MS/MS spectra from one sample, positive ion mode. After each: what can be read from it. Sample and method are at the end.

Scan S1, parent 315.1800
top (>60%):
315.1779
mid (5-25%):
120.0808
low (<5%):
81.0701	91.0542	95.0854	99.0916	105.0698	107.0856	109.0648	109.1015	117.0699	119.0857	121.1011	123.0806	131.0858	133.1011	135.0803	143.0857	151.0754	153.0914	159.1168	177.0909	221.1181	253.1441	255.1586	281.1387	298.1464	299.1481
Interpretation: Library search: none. Formula: undetermined. Precursor loses C2H4O2 to 255.1586. By mass alone: 143.0857 C11H11+, 133.1011 C10H13+, 131.0858 C10H11+, 121.1011 C9H13+, 120.0808 C8H10N+, 119.0857 C9H11+, 117.0699 C9H9+, 109.1015 C8H13+, 107.0856 C8H11+, 105.0698 C8H9+, 99.0916 C5H11N2+, 95.0854 C7H11+, 91.0542 C7H7+, 81.0701 C6H9+. tR 362 s.

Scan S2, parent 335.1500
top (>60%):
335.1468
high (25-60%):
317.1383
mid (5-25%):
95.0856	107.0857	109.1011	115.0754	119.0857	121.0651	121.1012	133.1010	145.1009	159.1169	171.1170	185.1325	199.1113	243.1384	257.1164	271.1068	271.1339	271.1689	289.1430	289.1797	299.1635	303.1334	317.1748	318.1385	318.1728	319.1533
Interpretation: C18H23O6+; most likely C18H22O6 as [M+H]+. No structure assigned. Estimated probability 0.77. tR 361 s.
Peak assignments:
  95.0856: C7H11+
  107.0857: C8H11+
  109.1011: C8H13+
  115.0754: C6H11O2+
  119.0857: C9H11+
  121.0651: C8H9O+
  121.1012: C9H13+
  133.1010: C10H13+
  145.1009: C11H13+ (C7H10O6 lost)
  159.1169: C12H15+ (C6H8O6 lost)
  171.1170: C13H15+ (C5H8O6 lost)
  185.1325: C14H17+ (C4H6O6 lost)
  199.1113: C14H15O+ (C4H8O5 lost)
  243.1384: C16H19O2+ (C2H4O4 lost)
  257.1164: C16H17O3+ (C2H6O3 lost)
  271.1339: C17H19O3+ (CH2O2 + H2O lost)
  289.1430: C17H21O4+ (CH2O2 lost)
  317.1383: C18H21O5+ (H2O lost)
  335.1468: C18H23O6+ precursor

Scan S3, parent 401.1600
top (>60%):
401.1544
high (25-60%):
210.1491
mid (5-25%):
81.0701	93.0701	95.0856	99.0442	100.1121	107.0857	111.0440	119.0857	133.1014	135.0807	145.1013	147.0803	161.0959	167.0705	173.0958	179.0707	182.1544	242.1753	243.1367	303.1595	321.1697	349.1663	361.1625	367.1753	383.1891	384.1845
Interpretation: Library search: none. Formula: undetermined. By mass alone: 145.1013 C11H13+, 133.1014 C10H13+, 119.0857 C9H11+, 107.0857 C8H11+, 100.1121 C6H14N+, 95.0856 C7H11+, 93.0701 C7H9+, 81.0701 C6H9+. tR 370 s.

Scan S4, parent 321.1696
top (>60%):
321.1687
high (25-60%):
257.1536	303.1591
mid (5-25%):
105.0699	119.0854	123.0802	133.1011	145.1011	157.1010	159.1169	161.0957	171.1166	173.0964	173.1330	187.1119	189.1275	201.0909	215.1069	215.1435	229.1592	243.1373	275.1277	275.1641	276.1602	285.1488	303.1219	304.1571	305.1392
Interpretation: C18H25O5+; most likely C18H24O5 as [M+H]+. No structure assigned. Estimated probability 0.87. tR 358 s.
Peak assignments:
  105.0699: C8H9+
  119.0854: C9H11+
  123.0802: C8H11O+ (C10H14O4 lost)
  133.1011: C10H13+ (C8H12O5 lost)
  145.1011: C11H13+ (C7H12O5 lost)
  157.1010: C12H13+ (C6H12O5 lost)
  159.1169: C12H15+ (C6H10O5 lost)
  161.0957: C11H13O+ (C7H12O4 lost)
  171.1166: C13H15+ (C5H10O5 lost)
  173.0964: C12H13O+ (C6H12O4 lost)
  173.1330: C13H17+ (C5H8O5 lost)
  187.1119: C13H15O+ (C5H10O4 lost)
  189.1275: C13H17O+ (C5H8O4 lost)
  201.0909: C13H13O2+ (C5H12O3 lost)
  215.1069: C14H15O2+ (C4H10O3 lost)
  215.1435: C15H19O+ (C3H6O4 lost)
  229.1592: C16H21O+ (C2H4O4 lost)
  243.1373: C16H19O2+ (C2H6O3 lost)
  257.1536: C17H21O2+ (CH2O2 + H2O lost)
  275.1277: C16H19O4+ (C2H6O lost)
  275.1641: C17H23O3+ (CH2O2 lost)
  285.1488: C18H21O3+ (2 H2O lost)
  303.1591: C18H23O4+ (H2O lost)
  305.1392: C17H21O5+ (CH4 lost)
  321.1687: C18H25O5+ precursor

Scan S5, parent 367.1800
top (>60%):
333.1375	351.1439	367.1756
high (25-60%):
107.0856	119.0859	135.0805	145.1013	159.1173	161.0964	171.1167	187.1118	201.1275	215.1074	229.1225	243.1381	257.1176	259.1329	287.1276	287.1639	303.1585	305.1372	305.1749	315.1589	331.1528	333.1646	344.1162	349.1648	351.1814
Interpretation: Likely metal adduct ion. Estimated probability 0.53. tR 359 s.

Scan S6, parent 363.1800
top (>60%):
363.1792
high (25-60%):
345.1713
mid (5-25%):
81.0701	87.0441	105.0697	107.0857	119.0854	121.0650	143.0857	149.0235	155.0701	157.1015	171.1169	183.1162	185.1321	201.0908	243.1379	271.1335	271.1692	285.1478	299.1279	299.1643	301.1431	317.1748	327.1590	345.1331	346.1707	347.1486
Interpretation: C20H27O6+; most likely C20H26O6 as [M+H]+. No structure assigned. Estimated probability 0.84. tR 368 s.
Peak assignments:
  81.0701: C6H9+
  87.0441: C4H7O2+
  105.0697: C8H9+
  107.0857: C8H11+
  119.0854: C9H11+
  121.0650: C8H9O+
  143.0857: C11H11+
  149.0235: C8H5O3+
  155.0701: C8H11O3+
  157.1015: C12H13+
  171.1169: C13H15+ (C7H12O6 lost)
  183.1162: C14H15+ (C6H12O6 lost)
  185.1321: C14H17+ (C6H10O6 lost)
  201.0908: C13H13O2+ (C7H14O4 lost)
  243.1379: C16H19O2+ (C4H8O4 lost)
  271.1335: C17H19O3+ (C3H8O3 lost)
  271.1692: C18H23O2+ (C2H4O4 lost)
  285.1478: C18H21O3+ (C2H6O3 lost)
  299.1279: C18H19O4+ (C2H8O2 lost)
  299.1643: C19H23O3+ (CH2O2 + H2O lost)
  301.1431: C18H21O4+ (C2H6O2 lost)
  317.1748: C19H25O4+ (CH2O2 lost)
  327.1590: C20H23O4+ (2 H2O lost)
  345.1713: C20H25O5+ (H2O lost)
  347.1486: C19H23O6+ (CH4 lost)
  363.1792: C20H27O6+ precursor

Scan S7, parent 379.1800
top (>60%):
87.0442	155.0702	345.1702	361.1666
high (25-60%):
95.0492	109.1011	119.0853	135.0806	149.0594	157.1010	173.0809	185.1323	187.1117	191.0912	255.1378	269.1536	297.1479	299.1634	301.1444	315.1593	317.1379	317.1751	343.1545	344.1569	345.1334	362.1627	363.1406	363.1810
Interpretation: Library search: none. Formula: undetermined. By mass alone: 157.1010 C12H13+, 119.0853 C9H11+, 109.1011 C8H13+, 87.0442 C4H7O2+. tR 366 s.

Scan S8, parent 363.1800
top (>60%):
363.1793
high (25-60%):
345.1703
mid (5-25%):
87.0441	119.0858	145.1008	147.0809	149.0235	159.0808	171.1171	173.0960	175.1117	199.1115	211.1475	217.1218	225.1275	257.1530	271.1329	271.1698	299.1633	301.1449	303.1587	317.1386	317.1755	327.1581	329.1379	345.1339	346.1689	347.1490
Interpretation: C20H27O6+; most likely C20H26O6 as [M+H]+. No structure assigned. Estimated probability 0.87. tR 360 s.
Peak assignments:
  87.0441: C4H7O2+
  119.0858: C9H11+
  145.1008: C11H13+
  147.0809: C10H11O+
  149.0235: C8H5O3+
  159.0808: C11H11O+
  171.1171: C13H15+ (C7H12O6 lost)
  173.0960: C12H13O+ (C8H14O5 lost)
  175.1117: C12H15O+ (C8H12O5 lost)
  199.1115: C14H15O+ (C6H12O5 lost)
  211.1475: C16H19+ (C4H8O6 lost)
  217.1218: C14H17O2+ (C6H10O4 lost)
  225.1275: C16H17O+ (C4H10O5 lost)
  257.1530: C17H21O2+ (C3H6O4 lost)
  271.1329: C17H19O3+ (C3H8O3 lost)
  271.1698: C18H23O2+ (C2H4O4 lost)
  299.1633: C19H23O3+ (CH2O2 + H2O lost)
  301.1449: C18H21O4+ (C2H6O2 lost)
  303.1587: C18H23O4+ (C2H4O2 lost)
  317.1386: C18H21O5+ (C2H6O lost)
  317.1755: C19H25O4+ (CH2O2 lost)
  327.1581: C20H23O4+ (2 H2O lost)
  329.1379: C19H21O5+ (CH6O lost)
  345.1703: C20H25O5+ (H2O lost)
  347.1490: C19H23O6+ (CH4 lost)
  363.1793: C20H27O6+ precursor

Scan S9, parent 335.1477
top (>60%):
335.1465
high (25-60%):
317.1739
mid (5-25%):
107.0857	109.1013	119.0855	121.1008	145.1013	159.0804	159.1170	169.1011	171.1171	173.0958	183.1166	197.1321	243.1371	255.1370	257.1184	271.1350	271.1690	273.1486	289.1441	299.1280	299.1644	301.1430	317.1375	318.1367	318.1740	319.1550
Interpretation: Tentative composition C18H23O6+. Estimated probability 0.60. tR 367 s.
Peak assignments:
  107.0857: C8H11+
  109.1013: C8H13+
  119.0855: C9H11+
  121.1008: C9H13+
  145.1013: C11H13+ (C7H10O6 lost)
  159.0804: C11H11O+ (C7H12O5 lost)
  159.1170: C12H15+ (C6H8O6 lost)
  169.1011: C13H13+ (C5H10O6 lost)
  171.1171: C13H15+ (C5H8O6 lost)
  173.0958: C12H13O+ (C6H10O5 lost)
  183.1166: C14H15+ (C4H8O6 lost)
  197.1321: C15H17+ (C3H6O6 lost)
  243.1371: C16H19O2+ (C2H4O4 lost)
  255.1370: C17H19O2+ (CH4O4 lost)
  257.1184: C16H17O3+ (C2H6O3 lost)
  273.1486: C17H21O3+ (CH2O3 lost)
  289.1441: C17H21O4+ (CH2O2 lost)
  299.1280: C18H19O4+ (2 H2O lost)
  317.1375: C18H21O5+ (H2O lost)
  335.1465: C18H23O6+ precursor

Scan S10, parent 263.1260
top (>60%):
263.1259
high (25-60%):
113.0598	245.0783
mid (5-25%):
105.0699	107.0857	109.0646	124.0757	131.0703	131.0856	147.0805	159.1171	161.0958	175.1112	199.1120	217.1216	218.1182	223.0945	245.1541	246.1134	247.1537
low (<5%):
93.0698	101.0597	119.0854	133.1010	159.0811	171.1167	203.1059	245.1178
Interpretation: C15H19O4+; most likely C15H18O4 as [M+H]+. No structure assigned. A better scan would help confirm this. Estimated probability 0.71. tR 360 s.
Peak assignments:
  93.0698: C7H9+ (C8H10O4 lost)
  101.0597: C5H9O2+ (C10H10O2 lost)
  105.0699: C8H9+ (C7H10O4 lost)
  107.0857: C8H11+ (C7H8O4 lost)
  109.0646: C7H9O+ (C8H10O3 lost)
  113.0598: C6H9O2+ (C9H10O2 lost)
  119.0854: C9H11+ (C6H8O4 lost)
  131.0703: C6H11O3+ (C9H8O lost)
  131.0856: C10H11+ (C5H8O4 lost)
  133.1010: C10H13+ (C5H6O4 lost)
  147.0805: C10H11O+ (C5H8O3 lost)
  159.0811: C11H11O+ (C4H8O3 lost)
  159.1171: C12H15+ (C3H4O4 lost)
  161.0958: C11H13O+ (C4H6O3 lost)
  171.1167: C13H15+ (C2H4O4 lost)
  175.1112: C12H15O+ (C3H4O3 lost)
  199.1120: C14H15O+ (CH2O2 + H2O lost)
  203.1059: C13H15O2+ (C2H4O2 lost)
  217.1216: C14H17O2+ (CH2O2 lost)
  245.1178: C15H17O3+ (H2O lost)
  263.1259: C15H19O4+ precursor

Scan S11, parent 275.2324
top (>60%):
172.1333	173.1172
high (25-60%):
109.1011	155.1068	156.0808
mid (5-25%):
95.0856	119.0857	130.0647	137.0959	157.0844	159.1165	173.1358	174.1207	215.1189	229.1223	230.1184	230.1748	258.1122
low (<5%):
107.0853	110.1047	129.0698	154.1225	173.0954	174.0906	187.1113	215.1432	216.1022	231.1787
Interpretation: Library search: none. Formula: undetermined. Precursor loses C2H7N to 230.1748. tR 371 s.

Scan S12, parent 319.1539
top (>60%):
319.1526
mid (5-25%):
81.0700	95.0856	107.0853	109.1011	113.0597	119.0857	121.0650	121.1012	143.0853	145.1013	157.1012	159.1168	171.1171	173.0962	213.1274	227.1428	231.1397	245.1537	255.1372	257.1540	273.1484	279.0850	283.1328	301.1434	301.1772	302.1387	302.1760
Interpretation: C18H23O5+; most likely C18H22O5 as [M+H]+. No structure assigned. Estimated probability 0.72. tR 369 s.
Peak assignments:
  81.0700: C6H9+
  95.0856: C7H11+
  107.0853: C8H11+
  109.1011: C8H13+
  113.0597: C6H9O2+
  119.0857: C9H11+
  121.0650: C8H9O+ (C10H14O4 lost)
  121.1012: C9H13+ (C9H10O5 lost)
  143.0853: C11H11+ (C7H12O5 lost)
  145.1013: C11H13+ (C7H10O5 lost)
  157.1012: C12H13+ (C6H10O5 lost)
  159.1168: C12H15+ (C6H8O5 lost)
  171.1171: C13H15+ (C5H8O5 lost)
  173.0962: C12H13O+ (C6H10O4 lost)
  213.1274: C15H17O+ (C3H6O4 lost)
  227.1428: C16H19O+ (C2H4O4 lost)
  231.1397: C15H19O2+ (C3H4O3 lost)
  245.1537: C16H21O2+ (C2H2O3 lost)
  255.1372: C17H19O2+ (CH2O2 + H2O lost)
  257.1540: C17H21O2+ (CH2O3 lost)
  273.1484: C17H21O3+ (CH2O2 lost)
  283.1328: C18H19O3+ (2 H2O lost)
  301.1434: C18H21O4+ (H2O lost)
  319.1526: C18H23O5+ precursor
Possible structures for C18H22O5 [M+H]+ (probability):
  3-hydroxy-5,17-dioxo-4,5-secoestra-2,10-diene-3-oic acid, CC12CCC3C(=CC=C(O)C(=O)O)C(=O)CCC3C1CCC2=O: 0.06
  Laurycolactone A, CC1=CC(=O)C2(C)C1CC(=O)C1(C)C3C(=O)OC(C3C)C(O)C21: 0.05
  other: 0.89

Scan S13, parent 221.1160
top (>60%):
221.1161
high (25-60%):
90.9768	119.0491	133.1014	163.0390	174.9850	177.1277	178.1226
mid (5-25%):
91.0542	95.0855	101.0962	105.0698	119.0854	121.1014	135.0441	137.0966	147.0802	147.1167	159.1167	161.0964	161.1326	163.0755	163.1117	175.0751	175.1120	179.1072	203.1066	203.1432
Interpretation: Tentative composition C13H17O3+. A better scan would help confirm this. Estimated probability 0.81. tR 363 s.
Peak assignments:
  91.0542: C7H7+ (C6H10O3 lost)
  95.0855: C7H11+ (C6H6O3 lost)
  101.0962: C6H13O+ (C7H4O2 lost)
  105.0698: C8H9+ (C5H8O3 lost)
  119.0491: C8H7O+ (C5H10O2 lost)
  119.0854: C9H11+ (C4H6O3 lost)
  121.1014: C9H13+ (C4H4O3 lost)
  133.1014: C10H13+ (C3H4O3 lost)
  135.0441: C8H7O2+ (C5H10O lost)
  137.0966: C9H13O+ (C4H4O2 lost)
  147.0802: C10H11O+ (C3H6O2 lost)
  147.1167: C11H15+ (C2H2O3 lost)
  159.1167: C12H15+ (CH2O3 lost)
  161.0964: C11H13O+ (C2H4O2 lost)
  163.0390: C9H7O3+ (C4H10 lost)
  163.0755: C10H11O2+ (C3H6O lost)
  163.1117: C11H15O+ (C2H2O2 lost)
  175.0751: C11H11O2+ (C2H6O lost)
  175.1120: C12H15O+ (CH2O2 lost)
  177.1277: C12H17O+ (CO2 lost)
  179.1072: C11H15O2+ (C2H2O lost)
  203.1066: C13H15O2+ (H2O lost)
  221.1161: C13H17O3+ precursor

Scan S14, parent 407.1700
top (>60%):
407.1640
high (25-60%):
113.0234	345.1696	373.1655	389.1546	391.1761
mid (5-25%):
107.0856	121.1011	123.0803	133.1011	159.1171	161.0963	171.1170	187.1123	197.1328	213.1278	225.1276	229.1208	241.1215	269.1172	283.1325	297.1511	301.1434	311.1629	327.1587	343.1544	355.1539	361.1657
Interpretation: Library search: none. Formula: undetermined. Precursor loses CH2O2 to 361.1657, CH2O2 + H2O to 343.1544. By mass alone: 171.1170 C13H15+, 159.1171 C12H15+, 133.1011 C10H13+, 121.1011 C9H13+, 113.0234 C5H5O3+, 107.0856 C8H11+. tR 369 s.

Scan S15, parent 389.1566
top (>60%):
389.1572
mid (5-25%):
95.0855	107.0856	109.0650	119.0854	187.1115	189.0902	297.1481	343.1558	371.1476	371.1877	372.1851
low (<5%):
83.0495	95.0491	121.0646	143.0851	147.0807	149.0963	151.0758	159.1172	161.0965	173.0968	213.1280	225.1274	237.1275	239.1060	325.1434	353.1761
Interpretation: Tentative composition C21H25O7+. A better scan would help confirm this. Estimated probability 0.67. tR 358 s.
Peak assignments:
  83.0495: C5H7O+
  95.0491: C6H7O+
  95.0855: C7H11+
  107.0856: C8H11+
  109.0650: C7H9O+
  119.0854: C9H11+
  121.0646: C8H9O+
  143.0851: C11H11+
  147.0807: C10H11O+
  149.0963: C10H13O+
  151.0758: C9H11O2+
  159.1172: C12H15+
  161.0965: C11H13O+
  173.0968: C12H13O+
  187.1115: C13H15O+
  189.0902: C12H13O2+
  213.1280: C15H17O+ (C6H8O6 lost)
  225.1274: C16H17O+ (C5H8O6 lost)
  237.1275: C17H17O+ (C4H8O6 lost)
  239.1060: C16H15O2+ (C5H10O5 lost)
  297.1481: C19H21O3+ (C2H4O4 lost)
  325.1434: C20H21O4+ (CH2O2 + H2O lost)
  343.1558: C20H23O5+ (CH2O2 lost)
  371.1476: C21H23O6+ (H2O lost)
  389.1572: C21H25O7+ precursor

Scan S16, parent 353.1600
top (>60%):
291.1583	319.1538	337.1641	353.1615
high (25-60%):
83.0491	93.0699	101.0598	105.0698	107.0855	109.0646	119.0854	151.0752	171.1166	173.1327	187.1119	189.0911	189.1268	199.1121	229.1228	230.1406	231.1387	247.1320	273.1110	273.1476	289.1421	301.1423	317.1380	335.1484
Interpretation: C18H25O7+; most likely C18H24O7 as [M+H]+. No structure assigned. A better scan would help confirm this. Estimated probability 0.89. tR 358 s.
Peak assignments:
  83.0491: C5H7O+
  93.0699: C7H9+
  101.0598: C5H9O2+
  105.0698: C8H9+
  107.0855: C8H11+
  109.0646: C7H9O+
  119.0854: C9H11+
  151.0752: C9H11O2+
  171.1166: C13H15+ (C5H10O7 lost)
  173.1327: C13H17+ (C5H8O7 lost)
  187.1119: C13H15O+ (C5H10O6 lost)
  189.0911: C12H13O2+ (C6H12O5 lost)
  189.1268: C13H17O+ (C5H8O6 lost)
  199.1121: C14H15O+ (C4H10O6 lost)
  229.1228: C15H17O2+ (C3H8O5 lost)
  231.1387: C15H19O2+ (C3H6O5 lost)
  247.1320: C15H19O3+ (C3H6O4 lost)
  273.1110: C16H17O4+ (C2H8O3 lost)
  273.1476: C17H21O3+ (CH4O4 lost)
  289.1421: C17H21O4+ (CH2O2 + H2O lost)
  291.1583: C17H23O4+ (CH2O3 lost)
  317.1380: C18H21O5+ (2 H2O lost)
  335.1484: C18H23O6+ (H2O lost)
  353.1615: C18H25O7+ precursor

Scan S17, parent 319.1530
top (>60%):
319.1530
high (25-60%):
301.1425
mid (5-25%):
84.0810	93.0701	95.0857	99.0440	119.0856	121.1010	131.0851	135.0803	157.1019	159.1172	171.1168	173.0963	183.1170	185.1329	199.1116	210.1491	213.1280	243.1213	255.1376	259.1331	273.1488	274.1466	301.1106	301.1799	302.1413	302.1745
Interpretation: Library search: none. Formula: undetermined. Precursor loses H2O to 301.1425, CH2O2 to 273.1488, CH2O2 + H2O to 255.1376, C6H10O4 to 173.0963. By mass alone: 171.1168 C13H15+, 159.1172 C12H15+, 157.1019 C12H13+, 131.0851 C10H11+, 121.1010 C9H13+, 119.0856 C9H11+, 95.0857 C7H11+, 93.0701 C7H9+, 84.0810 C5H10N+. tR 362 s.

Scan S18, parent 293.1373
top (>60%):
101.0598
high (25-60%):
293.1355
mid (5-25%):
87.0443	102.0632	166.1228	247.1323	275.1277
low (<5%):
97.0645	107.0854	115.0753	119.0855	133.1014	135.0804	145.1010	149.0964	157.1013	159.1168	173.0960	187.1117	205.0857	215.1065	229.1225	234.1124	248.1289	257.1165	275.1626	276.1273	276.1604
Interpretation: Tentative composition C16H21O5+. A better scan would help confirm this. Estimated probability 0.81. tR 359 s.
Peak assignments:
  87.0443: C4H7O2+
  101.0598: C5H9O2+ (C11H12O3 lost)
  115.0753: C6H11O2+ (C10H10O3 lost)
  145.1010: C11H13+ (C5H8O5 lost)
  187.1117: C13H15O+ (C3H6O4 lost)
  205.0857: C12H13O3+ (C4H8O2 lost)
  229.1225: C15H17O2+ (CH2O2 + H2O lost)
  247.1323: C15H19O3+ (CH2O2 lost)
  275.1277: C16H19O4+ (H2O lost)
  293.1355: C16H21O5+ precursor

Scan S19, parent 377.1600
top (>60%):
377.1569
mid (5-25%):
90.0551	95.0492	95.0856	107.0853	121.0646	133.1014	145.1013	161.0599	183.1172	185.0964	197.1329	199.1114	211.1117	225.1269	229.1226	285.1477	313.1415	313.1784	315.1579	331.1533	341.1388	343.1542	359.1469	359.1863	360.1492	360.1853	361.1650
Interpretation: C20H25O7+; most likely C20H24O7 as [M+H]+. No structure assigned. Estimated probability 0.84. tR 360 s.
Peak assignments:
  95.0492: C6H7O+
  95.0856: C7H11+
  107.0853: C8H11+
  121.0646: C8H9O+
  133.1014: C10H13+
  145.1013: C11H13+
  161.0599: C10H9O2+
  183.1172: C14H15+ (C6H10O7 lost)
  185.0964: C13H13O+ (C7H12O6 lost)
  197.1329: C15H17+ (C5H8O7 lost)
  199.1114: C14H15O+ (C6H10O6 lost)
  211.1117: C15H15O+ (C5H10O6 lost)
  225.1269: C16H17O+ (C4H8O6 lost)
  229.1226: C15H17O2+ (C5H8O5 lost)
  285.1477: C18H21O3+ (C2H4O4 lost)
  313.1415: C19H21O4+ (CH2O2 + H2O lost)
  315.1579: C19H23O4+ (CH2O3 lost)
  331.1533: C19H23O5+ (CH2O2 lost)
  341.1388: C20H21O5+ (2 H2O lost)
  359.1469: C20H23O6+ (H2O lost)
  377.1569: C20H25O7+ precursor
Possible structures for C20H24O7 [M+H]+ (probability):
  Abyssomicin T, CC1CC(C)C(O)=C2C(=O)OC34CC(C)(O)C5(C)OC23C(CC42OC52)C1=O: 0.07
  Ailanthone, C=C1C(O)C2(O)OCC34C(CC5C(C)=CC(=O)C(O)C5(C)C23)OC(=O)CC14: 0.06
  other: 0.87

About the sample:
Source given for the study: environmental samples
MS platform: Q Exactive
Preparation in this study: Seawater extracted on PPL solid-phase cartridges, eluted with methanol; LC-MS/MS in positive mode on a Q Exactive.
Material: seawater dissolved organic matter
Extract: PPL solid-phase extraction
Method: positive mode
Study: Marine DOM Hawaii K-Bay Survey
